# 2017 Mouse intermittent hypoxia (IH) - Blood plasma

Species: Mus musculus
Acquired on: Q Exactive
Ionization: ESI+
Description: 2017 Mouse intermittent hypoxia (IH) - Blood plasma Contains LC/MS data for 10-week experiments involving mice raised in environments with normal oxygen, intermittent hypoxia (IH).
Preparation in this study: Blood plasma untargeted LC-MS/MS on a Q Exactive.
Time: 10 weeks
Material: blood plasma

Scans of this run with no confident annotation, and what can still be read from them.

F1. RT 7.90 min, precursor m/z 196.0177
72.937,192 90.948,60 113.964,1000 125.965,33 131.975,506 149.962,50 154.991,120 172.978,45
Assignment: Reads as inorganic or metal-containing ion.

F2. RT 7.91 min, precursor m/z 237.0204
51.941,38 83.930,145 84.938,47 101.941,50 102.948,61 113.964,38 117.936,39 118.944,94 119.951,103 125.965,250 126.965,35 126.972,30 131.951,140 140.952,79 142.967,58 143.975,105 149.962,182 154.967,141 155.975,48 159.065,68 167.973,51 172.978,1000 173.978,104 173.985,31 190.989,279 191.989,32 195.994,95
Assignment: Reads as inorganic or metal-containing ion.

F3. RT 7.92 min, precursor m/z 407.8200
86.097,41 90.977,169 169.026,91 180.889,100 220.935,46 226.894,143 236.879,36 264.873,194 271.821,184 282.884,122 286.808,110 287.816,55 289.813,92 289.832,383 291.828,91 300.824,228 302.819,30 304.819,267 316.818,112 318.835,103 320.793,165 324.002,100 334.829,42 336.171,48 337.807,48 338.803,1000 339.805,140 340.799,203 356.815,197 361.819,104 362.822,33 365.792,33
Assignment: Reads as inorganic or metal-containing ion.

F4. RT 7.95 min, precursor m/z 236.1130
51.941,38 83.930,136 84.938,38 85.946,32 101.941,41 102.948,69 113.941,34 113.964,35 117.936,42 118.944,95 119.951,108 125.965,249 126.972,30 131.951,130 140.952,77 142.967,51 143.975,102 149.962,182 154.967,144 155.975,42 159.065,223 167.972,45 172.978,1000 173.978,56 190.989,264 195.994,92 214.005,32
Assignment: Composition C9H18NO6+; not identified further. Much of the strong signal is not assigned to this ion.

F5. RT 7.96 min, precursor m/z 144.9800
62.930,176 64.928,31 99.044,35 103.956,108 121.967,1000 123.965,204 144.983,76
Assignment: Reads as inorganic or metal-containing ion.

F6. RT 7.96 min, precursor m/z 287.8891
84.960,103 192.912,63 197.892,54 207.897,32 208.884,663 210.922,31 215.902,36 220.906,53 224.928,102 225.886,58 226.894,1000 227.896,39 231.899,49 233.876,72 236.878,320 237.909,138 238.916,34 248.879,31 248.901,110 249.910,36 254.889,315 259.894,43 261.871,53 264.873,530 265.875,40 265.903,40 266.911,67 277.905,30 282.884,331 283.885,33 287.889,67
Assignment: Reads as inorganic or metal-containing ion.

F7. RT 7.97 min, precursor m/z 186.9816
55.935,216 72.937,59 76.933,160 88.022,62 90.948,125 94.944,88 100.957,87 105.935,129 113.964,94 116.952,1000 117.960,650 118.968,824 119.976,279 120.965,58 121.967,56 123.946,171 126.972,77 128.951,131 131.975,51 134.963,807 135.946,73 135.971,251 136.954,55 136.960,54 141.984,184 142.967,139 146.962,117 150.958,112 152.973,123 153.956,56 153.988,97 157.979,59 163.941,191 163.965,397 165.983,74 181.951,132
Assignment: Reads as inorganic or metal-containing ion.

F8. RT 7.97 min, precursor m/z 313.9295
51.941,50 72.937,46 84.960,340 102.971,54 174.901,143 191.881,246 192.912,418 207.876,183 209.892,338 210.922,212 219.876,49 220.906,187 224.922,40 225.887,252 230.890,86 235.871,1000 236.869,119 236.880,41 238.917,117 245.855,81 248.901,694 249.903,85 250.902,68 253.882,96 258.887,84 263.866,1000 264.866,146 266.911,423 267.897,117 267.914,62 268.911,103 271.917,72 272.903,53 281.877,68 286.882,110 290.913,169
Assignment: Reads as inorganic or metal-containing ion.

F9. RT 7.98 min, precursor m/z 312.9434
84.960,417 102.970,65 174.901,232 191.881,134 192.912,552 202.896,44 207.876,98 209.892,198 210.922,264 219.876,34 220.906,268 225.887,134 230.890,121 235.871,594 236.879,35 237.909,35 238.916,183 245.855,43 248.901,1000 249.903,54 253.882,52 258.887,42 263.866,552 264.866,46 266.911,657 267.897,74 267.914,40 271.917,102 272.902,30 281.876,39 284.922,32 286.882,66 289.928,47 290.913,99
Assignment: Reads as inorganic or metal-containing ion.

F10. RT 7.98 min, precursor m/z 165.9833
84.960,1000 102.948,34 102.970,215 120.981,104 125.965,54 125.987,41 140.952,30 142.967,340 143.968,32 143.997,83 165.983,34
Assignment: Reads as inorganic or metal-containing ion.

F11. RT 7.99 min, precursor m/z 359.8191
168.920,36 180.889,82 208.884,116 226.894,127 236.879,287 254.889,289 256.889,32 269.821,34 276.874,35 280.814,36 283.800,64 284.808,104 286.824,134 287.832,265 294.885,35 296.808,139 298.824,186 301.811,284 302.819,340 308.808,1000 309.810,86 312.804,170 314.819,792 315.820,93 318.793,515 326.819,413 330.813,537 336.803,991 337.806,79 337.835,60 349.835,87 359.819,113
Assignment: Reads as inorganic or metal-containing ion.

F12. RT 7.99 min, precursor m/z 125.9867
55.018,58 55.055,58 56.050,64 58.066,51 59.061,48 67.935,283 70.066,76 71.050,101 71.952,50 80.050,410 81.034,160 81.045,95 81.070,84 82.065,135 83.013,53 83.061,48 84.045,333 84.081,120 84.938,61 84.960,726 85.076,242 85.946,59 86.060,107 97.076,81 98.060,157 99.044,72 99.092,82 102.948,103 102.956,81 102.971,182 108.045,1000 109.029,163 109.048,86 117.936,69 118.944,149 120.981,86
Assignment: No confident formula. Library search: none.

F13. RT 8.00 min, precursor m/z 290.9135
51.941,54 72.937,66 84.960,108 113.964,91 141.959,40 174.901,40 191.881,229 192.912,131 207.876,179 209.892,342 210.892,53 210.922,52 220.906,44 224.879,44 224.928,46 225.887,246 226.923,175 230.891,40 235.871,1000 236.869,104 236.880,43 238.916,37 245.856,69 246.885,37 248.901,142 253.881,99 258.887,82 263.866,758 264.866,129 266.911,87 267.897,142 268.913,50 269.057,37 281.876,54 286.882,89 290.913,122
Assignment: Reads as inorganic or metal-containing ion.

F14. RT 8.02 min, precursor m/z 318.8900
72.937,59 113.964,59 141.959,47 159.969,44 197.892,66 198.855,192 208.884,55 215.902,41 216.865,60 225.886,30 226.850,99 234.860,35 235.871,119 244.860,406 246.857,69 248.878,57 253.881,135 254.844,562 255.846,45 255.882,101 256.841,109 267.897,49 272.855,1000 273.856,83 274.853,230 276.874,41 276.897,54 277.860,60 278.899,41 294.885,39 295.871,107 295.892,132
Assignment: Reads as inorganic or metal-containing ion.

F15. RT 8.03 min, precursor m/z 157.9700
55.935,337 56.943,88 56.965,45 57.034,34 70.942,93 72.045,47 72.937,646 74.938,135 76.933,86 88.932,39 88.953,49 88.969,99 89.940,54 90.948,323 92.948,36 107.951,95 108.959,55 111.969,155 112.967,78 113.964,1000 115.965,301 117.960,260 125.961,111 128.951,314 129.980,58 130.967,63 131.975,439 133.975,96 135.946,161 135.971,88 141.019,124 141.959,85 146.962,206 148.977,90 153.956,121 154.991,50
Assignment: Reads as inorganic or metal-containing ion.

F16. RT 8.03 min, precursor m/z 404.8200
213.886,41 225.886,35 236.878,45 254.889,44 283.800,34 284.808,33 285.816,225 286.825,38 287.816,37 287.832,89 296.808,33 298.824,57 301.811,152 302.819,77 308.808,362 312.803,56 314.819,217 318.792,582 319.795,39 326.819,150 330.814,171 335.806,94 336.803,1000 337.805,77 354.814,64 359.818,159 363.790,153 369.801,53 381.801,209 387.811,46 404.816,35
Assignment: Reads as inorganic or metal-containing ion.
